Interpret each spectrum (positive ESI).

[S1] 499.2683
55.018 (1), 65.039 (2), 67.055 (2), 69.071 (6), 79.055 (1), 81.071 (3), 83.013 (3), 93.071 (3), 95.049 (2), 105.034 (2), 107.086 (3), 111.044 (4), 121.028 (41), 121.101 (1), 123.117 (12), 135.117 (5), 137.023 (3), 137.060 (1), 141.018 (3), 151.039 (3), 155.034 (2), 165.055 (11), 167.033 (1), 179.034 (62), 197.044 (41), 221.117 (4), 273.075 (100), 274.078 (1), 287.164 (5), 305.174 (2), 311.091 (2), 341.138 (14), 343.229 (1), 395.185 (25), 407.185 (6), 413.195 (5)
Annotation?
C29H39O7+; most likely C29H38O7 as [M+H]+. No structure assigned. Class: Benzene and substituted derivatives. Collision energy 27.5.
Peak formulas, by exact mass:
- 69.071 C5H9+
- 121.028 C7H5O2+
- 123.117 C9H15+
- 135.117 C10H15+
- 165.055 C9H9O3+
- 179.034 C9H7O4+
- 197.044 C9H9O5+
- 273.075 C15H13O5+
- 287.164 C18H23O3+
- 341.138 C20H21O5+
- 395.185 C24H27O5+

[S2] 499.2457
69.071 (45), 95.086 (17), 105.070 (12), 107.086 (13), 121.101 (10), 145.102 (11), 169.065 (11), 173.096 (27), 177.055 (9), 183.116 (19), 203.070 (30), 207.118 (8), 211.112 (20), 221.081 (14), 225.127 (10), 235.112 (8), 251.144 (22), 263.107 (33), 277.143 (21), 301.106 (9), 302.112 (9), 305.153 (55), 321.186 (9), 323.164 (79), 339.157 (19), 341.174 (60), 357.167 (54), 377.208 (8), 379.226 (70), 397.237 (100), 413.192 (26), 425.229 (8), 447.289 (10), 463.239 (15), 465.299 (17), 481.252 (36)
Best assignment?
Small ions: 145.102 C11H13+, 121.101 C9H13+, 107.086 C8H11+, 105.070 C8H9+, 95.086 C7H11+, 69.071 C5H9+. Ranked ion formulas (unconfirmed): C32H35O5+ (score 0.08, explains 78%). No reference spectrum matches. Collision energy 27.5.

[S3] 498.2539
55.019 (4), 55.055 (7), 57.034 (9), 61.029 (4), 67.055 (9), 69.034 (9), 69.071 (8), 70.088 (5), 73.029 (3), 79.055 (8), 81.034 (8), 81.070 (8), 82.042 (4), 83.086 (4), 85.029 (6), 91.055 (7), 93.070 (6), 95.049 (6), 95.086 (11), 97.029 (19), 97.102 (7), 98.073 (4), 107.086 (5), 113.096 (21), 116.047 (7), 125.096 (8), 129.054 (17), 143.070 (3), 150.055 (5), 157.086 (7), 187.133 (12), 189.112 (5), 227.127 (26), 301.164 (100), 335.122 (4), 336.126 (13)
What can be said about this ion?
C21H40NO12+; most likely C21H36O12 as [M+NH4]+. No structure assigned. Collision energy 27.5.
Peak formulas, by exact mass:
- 55.055 C4H7+
- 57.034 C3H5O+
- 67.055 C5H7+
- 69.034 C4H5O+
- 69.071 C5H9+
- 79.055 C6H7+
- 81.034 C5H5O+
- 81.070 C6H9+
- 83.086 C6H11+
- 85.029 C4H5O2+
- 91.055 C7H7+
- 93.070 C7H9+
- 95.049 C6H7O+
- 95.086 C7H11+
- 97.029 C5H5O2+
- 97.102 C7H13+
- 107.086 C8H11+
- 113.096 C7H13O+
- 125.096 C8H13O+
- 129.054 C6H9O3+
- 150.055 C8H8NO2+
- 157.086 C8H13O3+
- 187.133 C10H19O3+
- 189.112 C9H17O4+
- 227.127 C12H19O4+
- 301.164 C15H25O6+

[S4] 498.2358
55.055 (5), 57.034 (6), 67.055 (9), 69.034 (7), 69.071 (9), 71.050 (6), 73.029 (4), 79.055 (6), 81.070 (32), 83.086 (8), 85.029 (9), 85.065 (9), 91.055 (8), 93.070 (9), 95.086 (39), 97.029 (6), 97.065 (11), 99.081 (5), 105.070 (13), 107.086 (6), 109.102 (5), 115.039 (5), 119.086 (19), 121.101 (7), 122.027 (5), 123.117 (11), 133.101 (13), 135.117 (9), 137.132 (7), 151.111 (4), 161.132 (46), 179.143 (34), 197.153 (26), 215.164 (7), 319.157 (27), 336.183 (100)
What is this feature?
Losses from the precursor: C6H10O5 to 336.183. Small ions: 161.132 C12H17+, 137.132 C10H17+, 135.117 C10H15+, 133.101 C10H13+, 123.117 C9H15+, 121.101 C9H13+, 119.086 C9H11+, 115.039 C5H7O3+, 107.086 C8H11+, 105.070 C8H9+, 99.081 C6H11O+, 97.065 C6H9O+, 97.029 C5H5O2+, 95.086 C7H11+, 93.070 C7H9+, 91.055 C7H7+, 85.065 C5H9O+, 85.029 C4H5O2+, 83.086 C6H11+, 81.070 C6H9+, 79.055 C6H7+, 71.050 C4H7O+, 69.071 C5H9+, 69.034 C4H5O+, 67.055 C5H7+. Ranked ion formulas (unconfirmed): C21H40NO10S+ (score 0.29, explains 100%). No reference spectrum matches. Collision energy 27.5.

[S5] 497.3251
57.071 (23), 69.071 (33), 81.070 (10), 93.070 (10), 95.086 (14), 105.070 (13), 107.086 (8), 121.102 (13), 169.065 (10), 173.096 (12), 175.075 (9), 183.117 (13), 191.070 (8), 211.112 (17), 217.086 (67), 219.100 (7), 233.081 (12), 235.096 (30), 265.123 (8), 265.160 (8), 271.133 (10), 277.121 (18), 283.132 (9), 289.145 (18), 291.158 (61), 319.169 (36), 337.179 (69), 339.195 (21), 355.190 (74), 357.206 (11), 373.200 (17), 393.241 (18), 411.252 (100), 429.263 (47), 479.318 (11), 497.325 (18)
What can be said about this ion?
Tentative composition C31H45O5+. Collision energy 27.5.
Peak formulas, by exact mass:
- 57.071 C4H9+
- 69.071 C5H9+
- 81.070 C6H9+
- 93.070 C7H9+
- 95.086 C7H11+
- 105.070 C8H9+
- 107.086 C8H11+
- 121.102 C9H13+
- 169.065 C12H9O+
- 173.096 C12H13O+
- 175.075 C11H11O2+
- 183.117 C14H15+
- 191.070 C11H11O3+
- 211.112 C15H15O+
- 217.086 C13H13O3+
- 233.081 C13H13O4+
- 265.123 C18H17O2+
- 271.133 C17H19O3+
- 283.132 C18H19O3+
- 289.145 C17H21O4+
- 337.179 C22H25O3+
- 339.195 C22H27O3+
- 355.190 C22H27O4+
- 357.206 C22H29O4+
- 373.200 C22H29O5+
- 393.241 C26H33O3+
- 411.252 C26H35O4+
- 429.263 C26H37O5+
- 479.318 C31H43O4+
- 497.325 precursor

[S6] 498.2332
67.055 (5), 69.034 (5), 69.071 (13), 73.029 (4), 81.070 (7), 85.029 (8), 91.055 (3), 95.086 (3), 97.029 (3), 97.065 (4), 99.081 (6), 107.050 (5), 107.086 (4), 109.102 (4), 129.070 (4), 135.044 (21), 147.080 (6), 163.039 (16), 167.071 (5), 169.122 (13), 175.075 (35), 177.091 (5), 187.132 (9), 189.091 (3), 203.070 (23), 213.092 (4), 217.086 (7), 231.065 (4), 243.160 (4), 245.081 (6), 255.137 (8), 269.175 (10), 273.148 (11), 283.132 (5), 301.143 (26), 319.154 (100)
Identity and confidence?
C24H36NO10+; most likely C24H32O10 as [M+NH4]+. No structure assigned. Collision energy 27.5.
Possible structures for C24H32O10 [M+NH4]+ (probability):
- CC1CCCC(=O)CCCC=Cc2cc(OC3OC(CO)C(O)C(O)C3O)cc(O)c2C(=O)O1: 0.19
- other: 0.81
Peak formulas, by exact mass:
- 67.055 C5H7+
- 69.034 C4H5O+
- 69.071 C5H9+
- 81.070 C6H9+
- 85.029 C4H5O2+
- 99.081 C6H11O+
- 107.050 C7H7O+
- 107.086 C8H11+
- 135.044 C8H7O2+
- 147.080 C10H11O+
- 163.039 C9H7O3+
- 167.071 C9H11O3+
- 169.122 C10H17O2+
- 175.075 C11H11O2+
- 177.091 C11H13O2+
- 187.132 C10H19O3+
- 203.070 C12H11O3+
- 213.092 C14H13O2+
- 217.086 C13H13O3+
- 245.081 C14H13O4+
- 255.137 C17H19O2+
- 269.175 C15H25O4+
- 273.148 C17H21O3+
- 301.143 C18H21O4+
- 319.154 C18H23O5+

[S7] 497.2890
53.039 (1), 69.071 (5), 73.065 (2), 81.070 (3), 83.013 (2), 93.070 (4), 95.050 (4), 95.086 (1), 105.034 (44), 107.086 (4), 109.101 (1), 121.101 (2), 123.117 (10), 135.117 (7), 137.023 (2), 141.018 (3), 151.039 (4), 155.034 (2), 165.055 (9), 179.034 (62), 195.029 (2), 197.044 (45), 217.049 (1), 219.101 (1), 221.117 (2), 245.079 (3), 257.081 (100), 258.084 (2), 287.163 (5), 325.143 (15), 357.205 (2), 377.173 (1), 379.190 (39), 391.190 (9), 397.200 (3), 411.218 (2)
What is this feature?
Tentative composition C30H41O6+. Collision energy 27.5.
Peak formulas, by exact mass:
- 69.071 C5H9+
- 105.034 C7H5O+
- 107.086 C8H11+
- 123.117 C9H15+
- 135.117 C10H15+
- 165.055 C9H9O3+
- 179.034 C9H7O4+
- 197.044 C9H9O5+
- 257.081 C15H13O4+
- 325.143 C20H21O4+
- 379.190 C24H27O4+

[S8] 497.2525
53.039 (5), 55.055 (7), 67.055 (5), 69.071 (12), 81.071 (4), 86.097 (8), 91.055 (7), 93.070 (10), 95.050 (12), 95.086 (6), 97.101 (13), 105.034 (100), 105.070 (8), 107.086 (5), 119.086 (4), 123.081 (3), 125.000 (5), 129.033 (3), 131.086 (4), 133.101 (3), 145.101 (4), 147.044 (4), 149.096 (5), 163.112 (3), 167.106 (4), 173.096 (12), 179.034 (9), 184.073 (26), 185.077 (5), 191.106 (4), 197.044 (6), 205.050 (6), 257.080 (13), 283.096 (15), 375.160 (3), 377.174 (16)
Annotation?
Tentative composition C29H37O7+. Collision energy 27.5.
Peak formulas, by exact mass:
- 53.039 C4H5+
- 55.055 C4H7+
- 67.055 C5H7+
- 69.071 C5H9+
- 81.071 C6H9+
- 91.055 C7H7+
- 93.070 C7H9+
- 95.050 C6H7O+
- 95.086 C7H11+
- 97.101 C7H13+
- 105.034 C7H5O+
- 105.070 C8H9+
- 107.086 C8H11+
- 131.086 C10H11+
- 145.101 C11H13+
- 149.096 C10H13O+
- 173.096 C12H13O+
- 179.034 C9H7O4+
- 184.073 C9H12O4+•
- 197.044 C9H9O5+
- 205.050 C11H9O4+
- 257.080 C15H13O4+
- 283.096 C17H15O4+
- 377.174 C24H25O4+

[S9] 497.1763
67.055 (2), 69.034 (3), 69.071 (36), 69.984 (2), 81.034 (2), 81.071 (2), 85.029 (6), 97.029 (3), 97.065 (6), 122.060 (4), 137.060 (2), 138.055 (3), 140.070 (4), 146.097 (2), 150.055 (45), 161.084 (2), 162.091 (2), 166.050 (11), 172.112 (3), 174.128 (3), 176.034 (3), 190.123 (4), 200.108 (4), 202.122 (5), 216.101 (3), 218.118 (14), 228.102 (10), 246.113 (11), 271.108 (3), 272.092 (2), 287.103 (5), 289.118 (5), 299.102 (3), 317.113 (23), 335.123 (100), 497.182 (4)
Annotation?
C22H29N2O11+; most likely C22H28N2O11 as [M+H]+. No structure assigned. Collision energy 27.5.
Peak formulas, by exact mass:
- 69.071 C5H9+
- 85.029 C4H5O2+
- 97.065 C6H9O+
- 122.060 C7H8NO+
- 150.055 C8H8NO2+
- 166.050 C8H8NO3+
- 190.123 C12H16NO+
- 202.122 C13H16NO+
- 218.118 C13H16NO2+
- 228.102 C14H14NO2+
- 246.113 C14H16NO3+
- 287.103 C15H15N2O4+
- 289.118 C15H17N2O4+
- 317.113 C16H17N2O5+
- 335.123 C16H19N2O6+
- 497.182 precursor

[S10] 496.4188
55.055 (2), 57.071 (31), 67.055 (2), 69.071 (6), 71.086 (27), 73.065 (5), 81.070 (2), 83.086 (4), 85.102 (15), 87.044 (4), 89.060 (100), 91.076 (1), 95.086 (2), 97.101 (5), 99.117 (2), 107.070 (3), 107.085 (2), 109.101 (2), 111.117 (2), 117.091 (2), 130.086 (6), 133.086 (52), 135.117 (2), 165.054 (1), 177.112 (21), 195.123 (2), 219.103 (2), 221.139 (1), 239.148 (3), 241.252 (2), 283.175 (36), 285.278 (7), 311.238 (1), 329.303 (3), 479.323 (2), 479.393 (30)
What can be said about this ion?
[M+NH4]+ of C26H54O7; a weak lead is 3,6,9,12,15,18-Hexaoxadotriacontan-1-ol, CCCCCCCCCCCCCCOCCOCCOCCOCCOCCOCCO or something close to it. Class: Organooxygen compounds. Collision energy 27.5.
Possible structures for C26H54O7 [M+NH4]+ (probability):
- 3,6,9,12,15,18-Hexaoxadotriacontan-1-ol, CCCCCCCCCCCCCCOCCOCCOCCOCCOCCOCCO: 0.57
- other: 0.43
Peak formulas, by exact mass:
- 57.071 C4H9+
- 69.071 C5H9+
- 71.086 C5H11+
- 73.065 C4H9O+
- 83.086 C6H11+
- 85.102 C6H13+
- 97.101 C7H13+
- 283.175 C12H27O7+
- 479.393 C26H55O7+

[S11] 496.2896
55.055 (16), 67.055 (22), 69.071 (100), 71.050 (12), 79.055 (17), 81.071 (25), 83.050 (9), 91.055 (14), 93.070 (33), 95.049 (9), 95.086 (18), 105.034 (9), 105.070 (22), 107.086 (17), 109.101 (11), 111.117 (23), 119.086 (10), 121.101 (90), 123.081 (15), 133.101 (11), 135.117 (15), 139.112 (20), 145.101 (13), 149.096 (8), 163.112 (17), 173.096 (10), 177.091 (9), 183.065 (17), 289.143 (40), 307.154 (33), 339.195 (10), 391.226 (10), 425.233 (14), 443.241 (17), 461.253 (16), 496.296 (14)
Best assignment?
Tentative composition C26H42NO8+. Collision energy 27.5.
Peak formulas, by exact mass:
- 55.055 C4H7+
- 67.055 C5H7+
- 69.071 C5H9+
- 71.050 C4H7O+
- 79.055 C6H7+
- 81.071 C6H9+
- 83.050 C5H7O+
- 91.055 C7H7+
- 93.070 C7H9+
- 95.049 C6H7O+
- 95.086 C7H11+
- 105.034 C7H5O+
- 105.070 C8H9+
- 107.086 C8H11+
- 109.101 C8H13+
- 111.117 C8H15+
- 119.086 C9H11+
- 121.101 C9H13+
- 123.081 C8H11O+
- 133.101 C10H13+
- 135.117 C10H15+
- 139.112 C9H15O+
- 145.101 C11H13+
- 149.096 C10H13O+
- 163.112 C11H15O+
- 173.096 C12H13O+
- 177.091 C11H13O2+
- 183.065 C9H11O4+
- 289.143 C17H21O4+
- 307.154 C17H23O5+
- 425.233 C26H33O5+
- 461.253 C26H37O7+
- 496.296 precursor

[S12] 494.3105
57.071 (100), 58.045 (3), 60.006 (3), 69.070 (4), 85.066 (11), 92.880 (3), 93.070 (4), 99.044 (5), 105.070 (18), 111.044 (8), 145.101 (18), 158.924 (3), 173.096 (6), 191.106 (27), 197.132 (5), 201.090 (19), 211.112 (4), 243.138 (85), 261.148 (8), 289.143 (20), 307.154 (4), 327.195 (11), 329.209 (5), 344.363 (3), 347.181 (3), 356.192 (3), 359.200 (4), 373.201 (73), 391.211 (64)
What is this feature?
C27H44NO7+; most likely C27H40O7 as [M+NH4]+. No structure assigned. Collision energy 27.5.
Possible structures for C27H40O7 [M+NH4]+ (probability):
- Chipericumin B, CCC(C)C(=O)C1=C2OC(C(C)(C)O)CC2(C)C(=O)C2(CC3C(CCC3(C)O)C(C)(O)C2)C1=O: 0.10
- other: 0.90
Peak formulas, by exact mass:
- 57.071 C4H9+
- 85.066 C5H9O+
- 99.044 C5H7O2+
- 105.070 C8H9+
- 111.044 C6H7O2+
- 145.101 C11H13+
- 173.096 C12H13O+
- 191.106 C12H15O2+
- 201.090 C13H13O2+
- 243.138 C16H19O2+
- 261.148 C16H21O3+
- 289.143 C17H21O4+
- 391.211 C22H31O6+

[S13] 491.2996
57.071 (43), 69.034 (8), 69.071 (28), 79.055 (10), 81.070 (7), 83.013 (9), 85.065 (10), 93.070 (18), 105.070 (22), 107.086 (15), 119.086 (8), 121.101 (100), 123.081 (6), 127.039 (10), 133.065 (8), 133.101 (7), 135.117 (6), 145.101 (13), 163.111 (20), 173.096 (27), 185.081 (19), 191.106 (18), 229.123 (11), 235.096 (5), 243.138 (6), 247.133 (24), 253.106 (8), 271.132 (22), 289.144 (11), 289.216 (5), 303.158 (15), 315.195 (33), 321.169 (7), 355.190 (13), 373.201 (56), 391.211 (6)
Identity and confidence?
Tentative composition C28H43O7+. Collision energy 27.5.
Peak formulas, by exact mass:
- 57.071 C4H9+
- 69.034 C4H5O+
- 69.071 C5H9+
- 79.055 C6H7+
- 81.070 C6H9+
- 83.013 C4H3O2+
- 85.065 C5H9O+
- 93.070 C7H9+
- 105.070 C8H9+
- 107.086 C8H11+
- 119.086 C9H11+
- 121.101 C9H13+
- 123.081 C8H11O+
- 127.039 C6H7O3+
- 133.065 C9H9O+
- 133.101 C10H13+
- 135.117 C10H15+
- 145.101 C11H13+
- 163.111 C11H15O+
- 173.096 C12H13O+
- 185.081 C9H13O4+
- 191.106 C12H15O2+
- 229.123 C15H17O2+
- 235.096 C13H15O4+
- 243.138 C16H19O2+
- 247.133 C15H19O3+
- 253.106 C13H17O5+
- 271.132 C17H19O3+
- 289.144 C17H21O4+
- 289.216 C19H29O2+
- 303.158 C18H23O4+
- 315.195 C20H27O3+
- 321.169 C18H25O5+
- 373.201 C22H29O5+
- 391.211 C22H31O6+

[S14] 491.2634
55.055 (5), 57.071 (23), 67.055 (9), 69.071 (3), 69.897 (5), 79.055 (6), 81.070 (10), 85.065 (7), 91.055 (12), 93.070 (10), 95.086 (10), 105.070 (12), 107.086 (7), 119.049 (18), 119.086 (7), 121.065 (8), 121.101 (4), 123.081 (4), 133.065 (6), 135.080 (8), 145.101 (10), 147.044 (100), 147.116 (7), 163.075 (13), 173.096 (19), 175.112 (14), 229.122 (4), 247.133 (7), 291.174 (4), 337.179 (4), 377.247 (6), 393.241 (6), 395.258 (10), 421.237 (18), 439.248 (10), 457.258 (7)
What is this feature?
Tentative composition C27H39O8+. Collision energy 27.5.
Peak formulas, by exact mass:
- 55.055 C4H7+
- 57.071 C4H9+
- 67.055 C5H7+
- 79.055 C6H7+
- 81.070 C6H9+
- 85.065 C5H9O+
- 91.055 C7H7+
- 93.070 C7H9+
- 95.086 C7H11+
- 105.070 C8H9+
- 107.086 C8H11+
- 119.049 C8H7O+
- 119.086 C9H11+
- 121.065 C8H9O+
- 123.081 C8H11O+
- 133.065 C9H9O+
- 135.080 C9H11O+
- 145.101 C11H13+
- 147.044 C9H7O2+
- 147.116 C11H15+
- 163.075 C10H11O2+
- 173.096 C12H13O+
- 175.112 C12H15O+
- 247.133 C15H19O3+
- 377.247 C26H33O2+
- 395.258 C26H35O3+

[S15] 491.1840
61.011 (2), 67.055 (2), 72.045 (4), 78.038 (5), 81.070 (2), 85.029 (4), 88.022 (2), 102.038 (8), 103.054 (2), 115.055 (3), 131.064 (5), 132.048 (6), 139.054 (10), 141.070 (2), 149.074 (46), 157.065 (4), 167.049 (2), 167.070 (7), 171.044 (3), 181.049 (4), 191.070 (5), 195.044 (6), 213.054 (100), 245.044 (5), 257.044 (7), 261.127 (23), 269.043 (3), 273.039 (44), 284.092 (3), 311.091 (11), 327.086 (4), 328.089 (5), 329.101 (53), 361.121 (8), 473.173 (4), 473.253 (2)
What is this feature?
Ranked ion formulas (unconfirmed): C24H31N2O7S+ (score 0.60, explains 100%). The first would be C24H30N2O7S as [M+H]+. Assuming C24H31N2O7S+: fragment formulas: 473.173 C24H29N2O6S+, 361.121 C18H21N2O4S+, 273.039 C14H9O6+, 191.070 C11H11O3+, 181.049 C9H9O4+, 167.070 C9H11O3+, 149.074 C5H13N2OS+, 132.048 C5H10NOS+, 131.064 C5H11N2S+, 102.038 C4H8NS+, 85.029 C4H5O2+, 78.038 C2H8NS+. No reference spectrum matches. Collision energy 27.5.

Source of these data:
Species named by the depositors: Hypericum longistylum
Instrument: Q Exactive
Dataset: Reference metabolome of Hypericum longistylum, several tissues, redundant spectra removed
